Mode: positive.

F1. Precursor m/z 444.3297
444.3305 100 precursor
427.3073 60 C24H43O6+ (NH3 lost)
427.3762 58
315.1800 41 C16H27O6+
185.1178 41 C10H17O3+
102.1290 15
88.1143 10
315.2579 8 C21H33NO+•
133.0857 7
139.1105 5
277.2210 5
203.1328 5
121.0663 5 C8H9O+
297.2457 4
165.0918 4 C10H13O2+
209.1188 4 C12H17O3+
233.1885 3
132.1398 2
-> Tentative composition C24H46NO6+. The call may need more than this one scan. Confidence 0.62. Retention time: 739 s.

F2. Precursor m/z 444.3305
444.3356 100 precursor
427.3047 66 C24H43O6+ (NH3 lost)
427.3784 54
315.1808 45 C16H27O6+
185.1168 38 C10H17O3+
315.2479 16
102.1282 14
88.1138 13
165.0916 9 C10H13O2+
132.1390 7
121.0636 6
139.1093 6
116.1458 5
277.2180 5
171.0024 5
133.0844 5
409.3376 4
324.2273 4
118.1251 4
343.2137 4 C18H31O6+
233.1957 4
209.1185 3 C12H17O3+
-> Tentative composition C24H46NO6+. The call may need more than this one scan. Confidence 0.58. Retention time: 697 s.

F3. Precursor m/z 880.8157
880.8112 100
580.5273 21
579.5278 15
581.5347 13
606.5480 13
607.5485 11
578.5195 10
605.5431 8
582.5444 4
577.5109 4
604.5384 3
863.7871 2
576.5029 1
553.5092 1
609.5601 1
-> Tentative composition C55H108NO6+. What was isolated is the M+2 isotope of that ion. Confidence 0.50. Retention time: 637 s.

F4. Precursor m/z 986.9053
986.9084 100 precursor
102.1286 15
88.1128 4
907.7796 2
983.6953 1
969.8160 1
575.5016 1 C37H67O4+
969.9733 1
603.5283 1
970.0076 1
951.9719 1
100.1126 1
885.7994 1 C57H105O6+
701.5618 1
641.5571 1
-> Tentative composition C63H120NO6+. Confidence 0.77. Retention time: 641 s.

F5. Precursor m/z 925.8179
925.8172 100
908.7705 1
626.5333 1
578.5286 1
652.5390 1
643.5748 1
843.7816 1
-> Composition C58H110NaO6+; not identified further. This ion alone may not settle the call. Retention time: 671 s.

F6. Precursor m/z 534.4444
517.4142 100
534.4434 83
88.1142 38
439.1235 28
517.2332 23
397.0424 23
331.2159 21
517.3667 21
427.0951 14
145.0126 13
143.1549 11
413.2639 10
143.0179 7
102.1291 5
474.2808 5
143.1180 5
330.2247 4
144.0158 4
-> Small ions: 143.1549 C8H19N2+, 102.1291 C6H16N+. Formula: undetermined. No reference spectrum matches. Retention time: 841 s.

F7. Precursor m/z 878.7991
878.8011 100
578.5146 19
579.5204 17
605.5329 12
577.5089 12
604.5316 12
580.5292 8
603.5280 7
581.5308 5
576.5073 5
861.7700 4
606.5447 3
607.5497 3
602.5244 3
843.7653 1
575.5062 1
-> Formula: undetermined. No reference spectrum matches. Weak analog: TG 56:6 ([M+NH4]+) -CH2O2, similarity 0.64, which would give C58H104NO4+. Retention time: 621 s.

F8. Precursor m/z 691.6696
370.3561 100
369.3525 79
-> Tentative formulas, best first: C44H87N2O3+ 0.16. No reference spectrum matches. Retention time: 636 s.

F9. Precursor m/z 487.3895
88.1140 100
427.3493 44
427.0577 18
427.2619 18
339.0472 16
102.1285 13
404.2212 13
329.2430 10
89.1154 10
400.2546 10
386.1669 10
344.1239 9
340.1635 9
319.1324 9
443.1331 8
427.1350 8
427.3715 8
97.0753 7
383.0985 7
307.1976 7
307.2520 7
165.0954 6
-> Tentative composition C30H51N2O3+. Retention time: 712 s.

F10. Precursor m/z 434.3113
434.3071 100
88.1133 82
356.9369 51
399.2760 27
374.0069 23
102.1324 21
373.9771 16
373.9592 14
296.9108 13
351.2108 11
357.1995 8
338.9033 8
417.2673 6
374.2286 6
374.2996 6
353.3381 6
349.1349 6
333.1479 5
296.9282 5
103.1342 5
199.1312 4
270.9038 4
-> Neutral losses: H2O + NH3 to 399.2760. Small ions: 88.1133 C5H14N+. Formula: undetermined. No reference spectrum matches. Retention time: 679 s.

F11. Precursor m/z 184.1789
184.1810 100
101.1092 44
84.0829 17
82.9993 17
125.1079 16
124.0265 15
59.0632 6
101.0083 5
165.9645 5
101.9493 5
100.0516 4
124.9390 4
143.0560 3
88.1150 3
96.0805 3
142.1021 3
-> Small ions: 96.0805 C6H10N+. Formula: undetermined. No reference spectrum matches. Retention time: 823 s.

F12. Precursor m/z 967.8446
967.8434 100 precursor
882.7629 49 C56H100NO6+ (C5H11N lost)
950.8248 7 C61H108NO6+ (NH3 lost)
670.5775 4 C43H76NO4+
931.7438 3
931.7936 3
-> Tentative composition C61H111N2O6+. This ion alone may not settle the call. Confidence 0.71. Retention time: 633 s.

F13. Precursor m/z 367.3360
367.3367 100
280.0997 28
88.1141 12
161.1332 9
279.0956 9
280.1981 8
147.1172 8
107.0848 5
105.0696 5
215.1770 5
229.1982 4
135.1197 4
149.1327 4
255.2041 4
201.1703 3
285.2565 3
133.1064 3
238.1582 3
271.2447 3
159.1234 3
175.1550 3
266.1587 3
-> Small ions: 161.1332 C12H17+, 149.1327 C11H17+, 147.1172 C11H15+, 105.0696 C8H9+. Formula: undetermined. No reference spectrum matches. Retention time: 654 s.

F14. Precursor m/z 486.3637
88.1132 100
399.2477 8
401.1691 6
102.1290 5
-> Small ions: 102.1290 C6H16N+, 88.1132 C5H14N+. Formula: undetermined. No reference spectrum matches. Retention time: 816 s.

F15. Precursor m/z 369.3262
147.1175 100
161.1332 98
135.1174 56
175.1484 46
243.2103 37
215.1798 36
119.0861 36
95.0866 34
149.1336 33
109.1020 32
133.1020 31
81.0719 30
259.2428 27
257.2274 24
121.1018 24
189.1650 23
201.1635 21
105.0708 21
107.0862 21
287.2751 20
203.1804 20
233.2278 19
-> Small ions: 161.1332 C12H17+, 149.1336 C11H17+, 147.1175 C11H15+, 135.1174 C10H15+, 133.1020 C10H13+, 121.1018 C9H13+, 119.0861 C9H11+, 109.1020 C8H13+, 107.0862 C8H11+, 105.0708 C8H9+, 95.0866 C7H11+. Formula: undetermined. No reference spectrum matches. Retention time: 621 s.

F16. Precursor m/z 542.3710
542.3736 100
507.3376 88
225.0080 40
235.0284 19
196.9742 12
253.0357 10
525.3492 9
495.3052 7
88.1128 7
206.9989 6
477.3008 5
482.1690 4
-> Neutral losses: H2O + NH3 to 507.3376. Small ions: 88.1128 C5H14N+. Formula: undetermined. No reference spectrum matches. Retention time: 849 s.

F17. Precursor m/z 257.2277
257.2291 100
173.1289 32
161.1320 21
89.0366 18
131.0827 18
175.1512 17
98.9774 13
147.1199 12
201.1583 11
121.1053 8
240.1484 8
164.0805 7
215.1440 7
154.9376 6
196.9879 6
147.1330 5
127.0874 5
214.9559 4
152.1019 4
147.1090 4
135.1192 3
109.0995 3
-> Tentative composition C19H29+. A better scan would help confirm this. Retention time: 644 s.

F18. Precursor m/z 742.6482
397.3835 100 C29H49+
742.6494 53 precursor
369.3514 44 C27H45+
725.6236 7 C51H81O2+ (NH3 lost)
229.1992 4
-> Ion C51H84NO2+, likely [M+NH4]+ of C51H80O2; structure open. A better scan would help confirm this. Confidence 0.79. Retention time: 642 s.
Chance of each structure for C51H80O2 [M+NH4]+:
- SE 29:1/22:6, CCC=CCC=CCC=CCC=CCC=CCC=CCCC(=O)OC1CCC2(C)C(=CCC3C2CCC2(C)C(C(C)CCC(CC)C(C)C)CCC32)C1: 0.30
- none of these: 0.70

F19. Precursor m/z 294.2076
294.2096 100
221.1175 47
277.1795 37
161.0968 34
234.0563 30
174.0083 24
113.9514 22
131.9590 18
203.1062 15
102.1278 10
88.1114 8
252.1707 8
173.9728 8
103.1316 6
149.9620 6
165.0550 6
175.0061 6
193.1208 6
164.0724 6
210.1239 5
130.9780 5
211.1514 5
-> Ion C17H28NO3+, likely [M+H]+ of C17H27NO3; structure open. Retention time: 869 s.

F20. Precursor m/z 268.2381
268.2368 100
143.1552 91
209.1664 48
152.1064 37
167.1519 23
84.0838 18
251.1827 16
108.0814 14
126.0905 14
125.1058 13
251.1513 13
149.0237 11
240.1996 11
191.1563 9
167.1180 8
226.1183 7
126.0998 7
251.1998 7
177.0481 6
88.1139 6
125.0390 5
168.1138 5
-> Small ions: 143.1552 C8H19N2+, 108.0814 C7H10N+. Tentative formulas, best first: C15H30N3O+ 0.15. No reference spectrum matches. Retention time: 687 s.

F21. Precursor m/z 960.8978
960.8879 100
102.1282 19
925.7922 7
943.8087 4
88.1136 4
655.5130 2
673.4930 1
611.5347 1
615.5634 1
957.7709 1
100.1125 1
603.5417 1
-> Small ions: 102.1282 C6H16N+, 100.1125 C6H14N+. Formula: undetermined. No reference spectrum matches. Retention time: 638 s.

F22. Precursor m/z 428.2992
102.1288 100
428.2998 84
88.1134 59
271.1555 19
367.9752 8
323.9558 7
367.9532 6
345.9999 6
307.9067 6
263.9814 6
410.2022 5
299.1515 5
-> Small ions: 102.1288 C6H16N+, 88.1134 C5H14N+. Tentative formulas, best first: C23H42NO6+ 0.22. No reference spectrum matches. Retention time: 757 s.

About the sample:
Species: Mus musculus
Study design: Lipidomics of plasma, kidney, sciatic nerve and retina from control (db/m) and diabetic (db/db) mice. The study compares diabetic with control animals within each tissue to look at microvascular complications.
Enos background: +/+
Material: plasma
Genotype: db/m
Health: control
Data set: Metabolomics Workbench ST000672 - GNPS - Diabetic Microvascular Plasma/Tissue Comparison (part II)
